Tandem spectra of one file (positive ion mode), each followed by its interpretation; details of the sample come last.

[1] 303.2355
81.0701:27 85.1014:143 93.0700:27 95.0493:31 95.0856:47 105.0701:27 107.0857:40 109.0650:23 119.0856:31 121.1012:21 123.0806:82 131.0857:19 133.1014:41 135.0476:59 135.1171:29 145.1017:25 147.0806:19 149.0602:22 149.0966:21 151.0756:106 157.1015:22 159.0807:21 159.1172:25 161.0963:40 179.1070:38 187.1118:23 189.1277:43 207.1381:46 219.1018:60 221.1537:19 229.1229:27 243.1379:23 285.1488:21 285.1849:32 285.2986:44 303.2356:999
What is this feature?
By mass alone: 95.0856 C7H11+, 95.0493 C6H7O+, 93.0700 C7H9+, 85.1014 C6H13+, 81.0701 C6H9+. Formula candidates: C17H35O2S+ 0.21. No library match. tR 9.6 min.

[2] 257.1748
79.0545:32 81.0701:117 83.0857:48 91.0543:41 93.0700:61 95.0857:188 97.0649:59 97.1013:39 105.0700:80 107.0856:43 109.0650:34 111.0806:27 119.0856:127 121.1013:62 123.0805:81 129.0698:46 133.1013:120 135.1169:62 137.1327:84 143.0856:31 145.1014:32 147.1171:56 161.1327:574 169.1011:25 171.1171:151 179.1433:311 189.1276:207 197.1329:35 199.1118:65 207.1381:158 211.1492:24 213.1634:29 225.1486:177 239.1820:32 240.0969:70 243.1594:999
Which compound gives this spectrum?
A weak lead: FA 13:2;O2 methyl ester, C14H24O4, [M+H]+. Confidence 0.56. tR 9.5 min.
Assigned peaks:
  81.0701: C6H9+
  83.0857: C6H11+
  91.0543: C7H7+
  93.0700: C7H9+
  95.0857: C7H11+
  97.0649: C6H9O+
  105.0700: C8H9+
  107.0856: C8H11+
  119.0856: C9H11+
  121.1013: C9H13+
  123.0805: C8H11O+
  129.0698: C10H9+
  133.1013: C10H13+
  135.1169: C10H15+
  137.1327: C10H17+
  147.1171: C11H15+
  161.1327: C12H17+ loss of C2H8O4
  171.1171: C13H15+ loss of CH10O4
  179.1433: C12H19O+ loss of C2H6O3
  189.1276: C13H17O+ loss of CH8O3
  207.1381: C13H19O2+ loss of CH6O2
  225.1486: C13H21O3+ loss of CH4O
  243.1594: C13H23O4+ loss of CH2

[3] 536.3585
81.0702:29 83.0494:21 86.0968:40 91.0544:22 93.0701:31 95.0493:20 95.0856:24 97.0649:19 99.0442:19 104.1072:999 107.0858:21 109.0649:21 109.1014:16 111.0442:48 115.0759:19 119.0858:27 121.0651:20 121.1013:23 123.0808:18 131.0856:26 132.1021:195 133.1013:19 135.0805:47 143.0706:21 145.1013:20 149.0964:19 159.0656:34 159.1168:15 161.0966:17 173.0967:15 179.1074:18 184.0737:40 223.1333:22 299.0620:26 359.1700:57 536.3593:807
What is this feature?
[M+H]+ of C30H49NO7; probably LDGCC 20:5, CCC=CCC=CCC=CCC=CCC=CCCCC(=O)OCC(O)COC(OCC[N+](C)(C)C)C(=O)[O-] or a near isomer. Confidence 0.77. tR 9.6 min.
Possible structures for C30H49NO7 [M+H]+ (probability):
  LDGCC 20:5, CCC=CCC=CCC=CCC=CCC=CCCCC(=O)OCC(O)COC(OCC[N+](C)(C)C)C(=O)[O-], p=0.24
  other, p=0.76
Assigned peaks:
  104.1072: C5H14NO+
  111.0442: C6H7O2+
  132.1021: C6H14NO2+
  135.0805: C9H11O+
  536.3593: C30H50NO7+ precursor

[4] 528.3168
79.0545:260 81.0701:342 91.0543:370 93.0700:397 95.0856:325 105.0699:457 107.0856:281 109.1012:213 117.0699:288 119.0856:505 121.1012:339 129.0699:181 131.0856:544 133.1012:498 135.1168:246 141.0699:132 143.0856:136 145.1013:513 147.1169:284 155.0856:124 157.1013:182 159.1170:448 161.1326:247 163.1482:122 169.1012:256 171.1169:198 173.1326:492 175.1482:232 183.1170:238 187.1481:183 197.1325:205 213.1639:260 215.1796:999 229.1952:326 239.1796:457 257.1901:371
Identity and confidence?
Best ion formula, uncertain: C27H46NO9+. Confidence 0.60. tR 9.5 min.
Assigned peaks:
  79.0545: C6H7+
  81.0701: C6H9+
  91.0543: C7H7+
  93.0700: C7H9+
  95.0856: C7H11+
  105.0699: C8H9+
  107.0856: C8H11+
  109.1012: C8H13+
  117.0699: C9H9+
  119.0856: C9H11+
  121.1012: C9H13+
  129.0699: C10H9+
  131.0856: C10H11+
  133.1012: C10H13+
  135.1168: C10H15+
  141.0699: C11H9+
  143.0856: C11H11+
  145.1013: C11H13+
  147.1169: C11H15+
  155.0856: C12H11+
  157.1013: C12H13+
  159.1170: C12H15+
  161.1326: C12H17+
  163.1482: C12H19+
  169.1012: C13H13+
  171.1169: C13H15+
  173.1326: C13H17+
  175.1482: C13H19+
  183.1170: C14H15+
  187.1481: C14H19+
  197.1325: C15H17+
  213.1639: C16H21+
  215.1796: C16H23+
  229.1952: C17H25+
  239.1796: C18H23+
  257.1901: C18H25O+

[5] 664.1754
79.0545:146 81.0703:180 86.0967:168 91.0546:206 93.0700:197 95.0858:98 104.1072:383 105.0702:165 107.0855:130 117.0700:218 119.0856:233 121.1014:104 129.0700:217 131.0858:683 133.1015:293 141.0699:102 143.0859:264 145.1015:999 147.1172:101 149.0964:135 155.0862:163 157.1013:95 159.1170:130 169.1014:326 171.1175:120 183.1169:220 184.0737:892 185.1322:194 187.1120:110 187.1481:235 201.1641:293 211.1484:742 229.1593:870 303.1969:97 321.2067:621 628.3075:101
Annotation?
By mass alone: 171.1175 C13H15+, 169.1014 C13H13+, 159.1170 C12H15+, 157.1013 C12H13+, 155.0862 C12H11+, 149.0964 C10H13O+, 147.1172 C11H15+, 145.1015 C11H13+, 143.0859 C11H11+, 141.0699 C11H9+, 133.1015 C10H13+, 131.0858 C10H11+, 129.0700 C10H9+, 121.1014 C9H13+, 119.0856 C9H11+, 117.0700 C9H9+, 107.0855 C8H11+, 105.0702 C8H9+, 104.1072 C5H14NO+, 95.0858 C7H11+, 93.0700 C7H9+, 91.0546 C7H7+, 86.0967 C5H12N+, 81.0703 C6H9+, 79.0545 C6H7+. Formula candidates: C25H35N3O16P+ 0.08. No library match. tR 9.6 min.

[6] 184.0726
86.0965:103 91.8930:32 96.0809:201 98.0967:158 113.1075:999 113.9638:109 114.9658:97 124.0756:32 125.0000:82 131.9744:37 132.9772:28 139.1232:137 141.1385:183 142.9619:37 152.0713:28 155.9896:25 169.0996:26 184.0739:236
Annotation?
Precursor loses H3PO4 to 86.0965. By mass alone: 96.0809 C6H10N+, 86.0965 C5H12N+. No confident formula. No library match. tR 9.5 min.

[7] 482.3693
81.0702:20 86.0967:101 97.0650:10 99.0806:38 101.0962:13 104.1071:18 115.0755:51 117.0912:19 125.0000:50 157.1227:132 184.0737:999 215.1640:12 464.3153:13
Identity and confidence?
By mass alone: 157.1227 C9H17O2+, 115.0755 C6H11O2+, 86.0967 C5H12N+. No confident formula. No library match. tR 9.6 min.

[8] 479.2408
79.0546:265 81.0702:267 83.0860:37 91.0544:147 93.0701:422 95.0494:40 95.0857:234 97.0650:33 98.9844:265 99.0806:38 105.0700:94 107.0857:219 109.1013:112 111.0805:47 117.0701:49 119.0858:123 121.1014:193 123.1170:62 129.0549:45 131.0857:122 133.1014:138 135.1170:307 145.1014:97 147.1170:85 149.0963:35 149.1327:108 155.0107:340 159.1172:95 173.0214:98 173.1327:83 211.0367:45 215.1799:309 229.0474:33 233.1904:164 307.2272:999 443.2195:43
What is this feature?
Likely the lipid LPG 16:3 (C22H39O9P, [M+H]+). Confidence 0.87. tR 9.5 min.
Assigned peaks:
  79.0546: C6H7+
  81.0702: C6H9+
  91.0544: C7H7+
  93.0701: C7H9+
  95.0857: C7H11+
  98.9844: H4O4P+
  105.0700: C8H9+
  107.0857: C8H11+
  109.1013: C8H13+
  111.0805: C7H11O+
  117.0701: C9H9+
  119.0858: C9H11+
  121.1014: C9H13+
  123.1170: C9H15+
  129.0549: C6H9O3+
  131.0857: C10H11+
  133.1014: C10H13+
  135.1170: C10H15+
  145.1014: C11H13+
  147.1170: C11H15+
  149.1327: C11H17+
  155.0107: C3H8O5P+
  159.1172: C12H15+
  173.0214: C3H10O6P+
  173.1327: C13H17+
  211.0367: C6H12O6P+
  215.1799: C16H23+
  233.1904: C16H25O+
  307.2272: C19H31O3+
  443.2195: C22H36O7P+ loss of 2 H2O

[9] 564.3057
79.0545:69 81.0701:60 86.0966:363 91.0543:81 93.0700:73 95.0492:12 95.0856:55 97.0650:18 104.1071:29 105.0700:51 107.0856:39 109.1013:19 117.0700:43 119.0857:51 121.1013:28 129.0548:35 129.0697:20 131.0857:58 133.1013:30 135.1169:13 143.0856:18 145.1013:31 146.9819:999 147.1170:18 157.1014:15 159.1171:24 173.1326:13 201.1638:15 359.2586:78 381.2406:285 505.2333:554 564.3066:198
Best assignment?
Likely the lipid LPC 20:5 (C28H48NO7P, [M+Na]+). Confidence 0.81. tR 9.5 min.
Assigned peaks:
  79.0545: C6H7+
  81.0701: C6H9+
  86.0966: C5H12N+
  91.0543: C7H7+
  93.0700: C7H9+
  95.0856: C7H11+
  105.0700: C8H9+
  117.0700: C9H9+
  119.0857: C9H11+
  131.0857: C10H11+
  146.9819: C2H5NaO4P+
  359.2586: C23H35O3+
  505.2333: C25H39NaO7P+ loss of C3H9N
  564.3066: C28H48NNaO7P+ precursor

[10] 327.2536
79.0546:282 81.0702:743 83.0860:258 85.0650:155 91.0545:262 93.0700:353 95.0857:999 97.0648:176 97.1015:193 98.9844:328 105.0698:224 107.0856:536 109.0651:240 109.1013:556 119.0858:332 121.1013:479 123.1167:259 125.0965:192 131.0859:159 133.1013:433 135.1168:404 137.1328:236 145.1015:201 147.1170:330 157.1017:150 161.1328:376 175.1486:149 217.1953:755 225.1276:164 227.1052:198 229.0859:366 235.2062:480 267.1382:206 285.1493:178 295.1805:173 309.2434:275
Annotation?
A weak lead: MG 16:2, C19H34O4, [M+H]+. Confidence 0.65. tR 9.6 min.
Assigned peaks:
  79.0546: C6H7+
  81.0702: C6H9+
  83.0860: C6H11+
  85.0650: C5H9O+
  91.0545: C7H7+
  93.0700: C7H9+
  95.0857: C7H11+
  97.0648: C6H9O+
  97.1015: C7H13+
  105.0698: C8H9+
  107.0856: C8H11+
  109.0651: C7H9O+
  109.1013: C8H13+
  119.0858: C9H11+
  121.1013: C9H13+
  123.1167: C9H15+
  125.0965: C8H13O+
  131.0859: C10H11+
  133.1013: C10H13+
  135.1168: C10H15+
  137.1328: C10H17+
  145.1015: C11H13+
  147.1170: C11H15+
  157.1017: C12H13+
  161.1328: C12H17+
  175.1486: C13H19+
  217.1953: C16H25+
  235.2062: C16H27O+ loss of C3H8O3
  309.2434: C19H33O3+ loss of H2O

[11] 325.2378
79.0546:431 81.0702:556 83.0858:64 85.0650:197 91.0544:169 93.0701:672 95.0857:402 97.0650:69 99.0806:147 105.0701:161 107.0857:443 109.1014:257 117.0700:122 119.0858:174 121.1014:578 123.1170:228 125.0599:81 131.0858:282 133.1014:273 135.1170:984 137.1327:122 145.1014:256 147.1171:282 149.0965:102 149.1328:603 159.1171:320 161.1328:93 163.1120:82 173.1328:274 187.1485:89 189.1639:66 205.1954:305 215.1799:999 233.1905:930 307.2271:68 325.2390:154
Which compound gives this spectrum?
Likely the lipid MG 16:3 (C19H32O4, [M+H]+). Confidence 0.88. tR 9.4 min.
Assigned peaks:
  79.0546: C6H7+
  81.0702: C6H9+
  83.0858: C6H11+
  85.0650: C5H9O+
  91.0544: C7H7+
  93.0701: C7H9+
  95.0857: C7H11+
  97.0650: C6H9O+
  99.0806: C6H11O+
  105.0701: C8H9+
  107.0857: C8H11+
  109.1014: C8H13+
  117.0700: C9H9+
  119.0858: C9H11+
  121.1014: C9H13+
  123.1170: C9H15+
  125.0599: C7H9O2+
  131.0858: C10H11+
  133.1014: C10H13+
  135.1170: C10H15+
  137.1327: C10H17+
  145.1014: C11H13+
  147.1171: C11H15+
  149.0965: C10H13O+
  149.1328: C11H17+
  159.1171: C12H15+
  161.1328: C12H17+
  163.1120: C11H15O+
  173.1328: C13H17+
  189.1639: C14H21+
  205.1954: C15H25+
  215.1799: C16H23+
  233.1905: C16H25O+ loss of C3H8O3
  307.2271: C19H31O3+ loss of H2O
  325.2390: C19H33O4+ precursor

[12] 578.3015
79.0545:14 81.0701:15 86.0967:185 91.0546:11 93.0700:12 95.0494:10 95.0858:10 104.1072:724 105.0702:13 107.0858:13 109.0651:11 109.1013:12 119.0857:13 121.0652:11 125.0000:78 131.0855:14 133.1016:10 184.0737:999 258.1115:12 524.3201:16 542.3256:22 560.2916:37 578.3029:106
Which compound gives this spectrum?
By mass alone: 104.1072 C5H14NO+, 86.0967 C5H12N+. No confident formula. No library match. tR 9.7 min.

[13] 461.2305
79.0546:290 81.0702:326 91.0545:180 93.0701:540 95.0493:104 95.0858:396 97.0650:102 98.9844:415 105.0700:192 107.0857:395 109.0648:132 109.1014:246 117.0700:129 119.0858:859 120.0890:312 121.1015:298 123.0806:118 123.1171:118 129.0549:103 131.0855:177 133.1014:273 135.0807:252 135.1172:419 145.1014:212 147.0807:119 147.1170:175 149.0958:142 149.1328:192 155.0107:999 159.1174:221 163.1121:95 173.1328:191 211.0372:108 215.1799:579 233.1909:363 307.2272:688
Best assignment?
A weak lead: LPG 16:3, C22H39O9P, [M+H-H2O]+. Another ion of the same compound would help confirm this. Confidence 0.50. tR 9.5 min.
Assigned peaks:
  79.0546: C6H7+
  81.0702: C6H9+
  91.0545: C7H7+
  93.0701: C7H9+
  95.0493: C6H7O+
  95.0858: C7H11+
  97.0650: C6H9O+
  98.9844: H4O4P+
  105.0700: C8H9+
  107.0857: C8H11+
  109.0648: C7H9O+
  109.1014: C8H13+
  117.0700: C9H9+
  119.0858: C9H11+
  121.1015: C9H13+
  123.0806: C8H11O+
  123.1171: C9H15+
  129.0549: C6H9O3+
  131.0855: C10H11+
  133.1014: C10H13+
  135.0807: C9H11O+
  135.1172: C10H15+
  145.1014: C11H13+
  147.0807: C10H11O+
  147.1170: C11H15+
  149.0958: C10H13O+
  149.1328: C11H17+
  155.0107: C3H8O5P+
  159.1174: C12H15+
  163.1121: C11H15O+
  173.1328: C13H17+
  211.0372: C6H12O6P+
  215.1799: C16H23+
  233.1909: C16H25O+
  307.2272: C19H31O3+

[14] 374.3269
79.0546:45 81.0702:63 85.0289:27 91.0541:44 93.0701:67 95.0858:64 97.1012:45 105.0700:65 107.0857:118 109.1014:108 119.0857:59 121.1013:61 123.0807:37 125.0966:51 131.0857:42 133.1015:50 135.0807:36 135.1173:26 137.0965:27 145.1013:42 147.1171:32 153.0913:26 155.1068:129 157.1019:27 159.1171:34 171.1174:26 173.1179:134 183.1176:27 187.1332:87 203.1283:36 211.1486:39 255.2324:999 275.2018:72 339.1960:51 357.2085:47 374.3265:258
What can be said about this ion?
Best ion formula, uncertain: C21H44NO4+. Confidence 0.57. tR 9.6 min.
Assigned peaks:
  79.0546: C6H7+
  81.0702: C6H9+
  91.0541: C7H7+
  93.0701: C7H9+
  95.0858: C7H11+
  97.1012: C7H13+
  105.0700: C8H9+
  107.0857: C8H11+
  109.1014: C8H13+
  119.0857: C9H11+
  121.1013: C9H13+
  125.0966: C8H13O+
  131.0857: C10H11+
  133.1015: C10H13+
  145.1013: C11H13+
  155.1068: C9H15O2+
  173.1179: C9H17O3+
  187.1332: C10H19O3+
  255.2324: C16H31O2+
  374.3265: C21H44NO4+ precursor

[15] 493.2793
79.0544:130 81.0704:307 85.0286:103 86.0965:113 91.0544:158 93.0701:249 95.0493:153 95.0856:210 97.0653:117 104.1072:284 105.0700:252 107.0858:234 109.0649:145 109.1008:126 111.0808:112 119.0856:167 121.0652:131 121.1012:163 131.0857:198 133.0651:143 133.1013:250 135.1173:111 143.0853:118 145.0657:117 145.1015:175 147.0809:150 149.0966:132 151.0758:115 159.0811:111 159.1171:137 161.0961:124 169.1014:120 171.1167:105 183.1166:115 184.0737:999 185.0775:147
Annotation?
By mass alone: 171.1167 C13H15+, 169.1014 C13H13+, 159.1171 C12H15+, 151.0758 C9H11O2+, 149.0966 C10H13O+, 145.1015 C11H13+, 143.0853 C11H11+, 135.1173 C10H15+, 133.1013 C10H13+, 131.0857 C10H11+, 121.1012 C9H13+, 121.0652 C8H9O+, 119.0856 C9H11+, 111.0808 C7H11O+, 109.0649 C7H9O+, 107.0858 C8H11+, 105.0700 C8H9+, 104.1072 C5H14NO+, 97.0653 C6H9O+, 95.0856 C7H11+, 95.0493 C6H7O+, 93.0701 C7H9+, 91.0544 C7H7+, 86.0965 C5H12N+, 85.0286 C4H5O2+, 81.0704 C6H9+, 79.0544 C6H7+. No confident formula. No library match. tR 9.5 min.

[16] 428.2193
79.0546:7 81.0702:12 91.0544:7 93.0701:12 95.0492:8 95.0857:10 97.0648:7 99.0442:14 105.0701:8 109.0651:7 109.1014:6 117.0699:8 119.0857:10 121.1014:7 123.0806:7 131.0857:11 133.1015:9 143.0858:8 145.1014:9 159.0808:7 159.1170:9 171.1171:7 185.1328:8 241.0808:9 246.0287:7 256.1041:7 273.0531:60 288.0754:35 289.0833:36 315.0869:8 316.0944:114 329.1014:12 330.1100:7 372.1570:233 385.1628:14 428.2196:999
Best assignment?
Likely metal adduct ion. Confidence 0.66. tR 9.6 min.

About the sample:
Source given for the study: Ocean Environmental Samples
Instrument: Q Exactive
Method: Q Exactive
Study: 220420 EcoHABMBARI0421 EnvMetabOrbi
